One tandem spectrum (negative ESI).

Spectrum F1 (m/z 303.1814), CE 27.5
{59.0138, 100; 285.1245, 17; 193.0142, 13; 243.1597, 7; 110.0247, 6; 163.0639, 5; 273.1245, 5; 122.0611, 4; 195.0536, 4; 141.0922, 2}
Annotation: Low-mass fragments fit 110.0247 C5H4NO2-, 59.0138 C2H3O2-. Formula candidates: C15H27O6- 0.38.

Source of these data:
Species named by the depositors: Quercus aliena var. acutiserrata
MS platform: Q Exactive
Title: Reference metabolome of Quercus aliena var. acutiserrata, several tissues, redundant spectra removed
